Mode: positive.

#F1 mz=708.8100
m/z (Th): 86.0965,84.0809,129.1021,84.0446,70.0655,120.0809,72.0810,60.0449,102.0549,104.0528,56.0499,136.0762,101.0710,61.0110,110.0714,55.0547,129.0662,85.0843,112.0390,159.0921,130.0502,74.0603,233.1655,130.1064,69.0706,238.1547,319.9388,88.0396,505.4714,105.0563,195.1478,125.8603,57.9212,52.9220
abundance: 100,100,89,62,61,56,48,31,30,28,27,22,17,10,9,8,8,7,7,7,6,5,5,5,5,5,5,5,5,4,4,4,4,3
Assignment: Small ions: 159.0921 C10H11N2+, 136.0762 C8H10NO+, 130.0502 C5H8NO3+, 129.1021 C6H13N2O+, 129.0662 C5H9N2O2+, 120.0809 C8H10N+, 112.0390 C5H6NO2+, 110.0714 C5H8N3+, 102.0549 C4H8NO2+, 101.0710 C4H9N2O+, 86.0965 C5H12N+, 84.0809 C5H10N+, 84.0446 C4H6NO+, 74.0603 C3H8NO+, 72.0810 C4H10N+, 70.0655 C4H8N+, 69.0706 C5H9+, 60.0449 C2H6NO+, 56.0499 C3H6N+, 55.0547 C4H7+. Possible markers: 136.0762 (tyrosine immonium), 120.0809 (phenylalanine immonium), 86.0965 (leucine or isoleucine immonium). RT = 3.7 min

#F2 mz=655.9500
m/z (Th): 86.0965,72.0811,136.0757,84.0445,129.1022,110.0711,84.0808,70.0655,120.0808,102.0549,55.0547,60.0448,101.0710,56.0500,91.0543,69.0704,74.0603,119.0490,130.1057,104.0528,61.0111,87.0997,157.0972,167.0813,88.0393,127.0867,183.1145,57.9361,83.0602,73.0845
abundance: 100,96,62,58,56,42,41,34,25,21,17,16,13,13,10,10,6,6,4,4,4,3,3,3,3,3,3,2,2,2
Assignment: Small ions: 136.0757 C8H10NO+, 129.1022 C6H13N2O+, 120.0808 C8H10N+, 110.0711 C5H8N3+, 102.0549 C4H8NO2+, 101.0710 C4H9N2O+, 91.0543 C7H7+, 86.0965 C5H12N+, 84.0808 C5H10N+, 84.0445 C4H6NO+, 74.0603 C3H8NO+, 72.0811 C4H10N+, 70.0655 C4H8N+, 69.0704 C5H9+, 60.0448 C2H6NO+, 56.0500 C3H6N+, 55.0547 C4H7+. Possible markers: 136.0757 (tyrosine immonium), 120.0808 (phenylalanine immonium), 110.0711 (histidine immonium). RT = 3.8 min

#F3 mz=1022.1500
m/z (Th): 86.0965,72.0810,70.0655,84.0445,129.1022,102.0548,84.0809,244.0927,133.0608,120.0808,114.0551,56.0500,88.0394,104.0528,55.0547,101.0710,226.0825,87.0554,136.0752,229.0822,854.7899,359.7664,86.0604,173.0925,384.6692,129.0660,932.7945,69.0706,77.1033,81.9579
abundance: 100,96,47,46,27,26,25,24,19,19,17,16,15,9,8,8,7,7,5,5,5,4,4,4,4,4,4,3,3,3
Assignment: Small ions: 129.1022 C6H13N2O+, 120.0808 C8H10N+, 114.0551 C5H8NO2+, 102.0548 C4H8NO2+, 101.0710 C4H9N2O+, 88.0394 C3H6NO2+, 87.0554 C3H7N2O+, 86.0965 C5H12N+, 84.0809 C5H10N+, 84.0445 C4H6NO+, 72.0810 C4H10N+, 70.0655 C4H8N+, 56.0500 C3H6N+, 55.0547 C4H7+. Possible markers: 120.0808 (phenylalanine immonium), 86.0965 (leucine or isoleucine immonium), 84.0809 (lysine or pipecolate immonium). RT = 4.7 min

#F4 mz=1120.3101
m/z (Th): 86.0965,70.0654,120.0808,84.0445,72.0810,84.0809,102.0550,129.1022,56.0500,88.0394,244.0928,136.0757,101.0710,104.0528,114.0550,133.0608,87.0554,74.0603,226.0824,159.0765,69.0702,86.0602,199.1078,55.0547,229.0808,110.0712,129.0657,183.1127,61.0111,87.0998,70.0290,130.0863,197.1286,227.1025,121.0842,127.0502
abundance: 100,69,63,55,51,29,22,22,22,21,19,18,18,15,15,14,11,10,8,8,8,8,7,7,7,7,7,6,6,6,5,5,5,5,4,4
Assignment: Small ions: 159.0765 C6H11N2O3+, 136.0757 C8H10NO+, 129.1022 C6H13N2O+, 129.0657 C5H9N2O2+, 120.0808 C8H10N+, 114.0550 C5H8NO2+, 110.0712 C5H8N3+, 102.0550 C4H8NO2+, 101.0710 C4H9N2O+, 88.0394 C3H6NO2+, 87.0554 C3H7N2O+, 86.0965 C5H12N+, 86.0602 C4H8NO+, 84.0809 C5H10N+, 84.0445 C4H6NO+, 74.0603 C3H8NO+, 72.0810 C4H10N+, 70.0654 C4H8N+, 70.0290 C3H4NO+, 69.0702 C5H9+, 56.0500 C3H6N+, 55.0547 C4H7+. Possible markers: 136.0757 (tyrosine immonium), 120.0808 (phenylalanine immonium), 86.0965 (leucine or isoleucine immonium). RT = 4.8 min

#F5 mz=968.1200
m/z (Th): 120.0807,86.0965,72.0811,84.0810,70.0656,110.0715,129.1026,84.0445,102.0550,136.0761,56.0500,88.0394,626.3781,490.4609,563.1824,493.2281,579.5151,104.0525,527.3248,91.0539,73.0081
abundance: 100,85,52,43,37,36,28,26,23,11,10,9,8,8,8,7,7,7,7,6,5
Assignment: Small ions: 136.0761 C8H10NO+, 129.1026 C6H13N2O+, 120.0807 C8H10N+, 110.0715 C5H8N3+, 102.0550 C4H8NO2+, 91.0539 C7H7+, 88.0394 C3H6NO2+, 86.0965 C5H12N+, 84.0810 C5H10N+, 84.0445 C4H6NO+, 72.0811 C4H10N+, 70.0656 C4H8N+, 56.0500 C3H6N+. Possible markers: 120.0807 (phenylalanine immonium), 110.0715 (histidine immonium), 86.0965 (leucine or isoleucine immonium). RT = 5.5 min

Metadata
Organism: Mus musculus
Acquired on: Q Exactive
Preparation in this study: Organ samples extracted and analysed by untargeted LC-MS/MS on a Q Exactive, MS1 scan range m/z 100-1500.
Sample: material: brain; sex: female
Data set: ABX 3D Mouse Plates 22-28
Repository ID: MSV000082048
